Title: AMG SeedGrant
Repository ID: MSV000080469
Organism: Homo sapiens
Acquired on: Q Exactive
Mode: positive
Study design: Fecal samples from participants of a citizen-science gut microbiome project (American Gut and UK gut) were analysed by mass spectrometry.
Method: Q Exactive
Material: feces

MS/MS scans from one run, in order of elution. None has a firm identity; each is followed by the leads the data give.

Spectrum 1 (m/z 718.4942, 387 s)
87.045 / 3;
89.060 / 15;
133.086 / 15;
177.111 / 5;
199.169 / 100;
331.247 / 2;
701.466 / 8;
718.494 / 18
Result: Low-mass fragments fit 89.060 C4H9O2+.

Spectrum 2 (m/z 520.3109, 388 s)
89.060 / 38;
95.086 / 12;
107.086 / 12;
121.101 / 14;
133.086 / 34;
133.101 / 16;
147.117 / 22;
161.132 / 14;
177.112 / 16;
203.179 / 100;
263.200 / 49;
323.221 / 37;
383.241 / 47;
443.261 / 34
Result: Low-mass fragments fit 161.132 C12H17+, 147.117 C11H15+, 121.101 C9H13+, 107.086 C8H11+, 95.086 C7H11+, 89.060 C4H9O2+. Often a marker: 89.060 (polyethylene glycol unit); isomers are possible.

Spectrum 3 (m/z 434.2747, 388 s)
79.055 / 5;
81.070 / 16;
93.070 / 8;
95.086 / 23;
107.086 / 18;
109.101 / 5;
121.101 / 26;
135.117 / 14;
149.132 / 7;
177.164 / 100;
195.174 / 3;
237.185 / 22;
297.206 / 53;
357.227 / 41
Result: Low-mass fragments fit 149.132 C11H17+, 135.117 C10H15+, 121.101 C9H13+, 109.101 C8H13+, 107.086 C8H11+, 95.086 C7H11+, 93.070 C7H9+, 81.070 C6H9+.

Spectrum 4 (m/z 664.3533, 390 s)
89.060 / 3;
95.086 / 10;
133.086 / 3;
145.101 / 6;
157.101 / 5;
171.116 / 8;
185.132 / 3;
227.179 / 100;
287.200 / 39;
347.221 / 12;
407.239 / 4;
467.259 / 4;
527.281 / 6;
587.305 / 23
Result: Low-mass fragments fit 171.116 C13H15+, 157.101 C12H13+, 145.101 C11H13+, 95.086 C7H11+.

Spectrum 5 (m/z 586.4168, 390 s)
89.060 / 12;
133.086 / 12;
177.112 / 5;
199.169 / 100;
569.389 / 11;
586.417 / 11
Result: Low-mass fragments fit 89.060 C4H9O2+.

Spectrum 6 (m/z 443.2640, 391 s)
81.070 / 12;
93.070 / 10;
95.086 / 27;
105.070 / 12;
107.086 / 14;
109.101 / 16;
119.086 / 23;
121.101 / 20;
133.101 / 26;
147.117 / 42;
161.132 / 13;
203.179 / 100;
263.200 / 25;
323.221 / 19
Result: Low-mass fragments fit 161.132 C12H17+, 147.117 C11H15+, 121.101 C9H13+, 119.086 C9H11+, 109.101 C8H13+, 107.086 C8H11+, 105.070 C8H9+, 95.086 C7H11+, 93.070 C7H9+, 81.070 C6H9+.

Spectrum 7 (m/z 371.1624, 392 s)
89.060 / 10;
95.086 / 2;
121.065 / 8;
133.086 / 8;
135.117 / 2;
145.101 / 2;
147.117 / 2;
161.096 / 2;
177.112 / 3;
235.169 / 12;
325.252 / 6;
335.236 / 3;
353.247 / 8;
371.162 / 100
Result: Low-mass fragments fit 147.117 C11H15+, 145.101 C11H13+, 135.117 C10H15+, 121.065 C8H9O+, 95.086 C7H11+, 89.060 C4H9O2+. Often a marker: 89.060 (polyethylene glycol unit); isomers are possible.

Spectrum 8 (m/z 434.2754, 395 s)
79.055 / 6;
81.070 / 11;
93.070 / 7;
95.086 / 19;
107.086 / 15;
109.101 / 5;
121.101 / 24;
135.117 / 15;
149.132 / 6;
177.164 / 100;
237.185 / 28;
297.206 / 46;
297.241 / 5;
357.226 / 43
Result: Low-mass fragments fit 149.132 C11H17+, 135.117 C10H15+, 121.101 C9H13+, 109.101 C8H13+, 107.086 C8H11+, 95.086 C7H11+, 93.070 C7H9+, 81.070 C6H9+, 79.055 C6H7+.
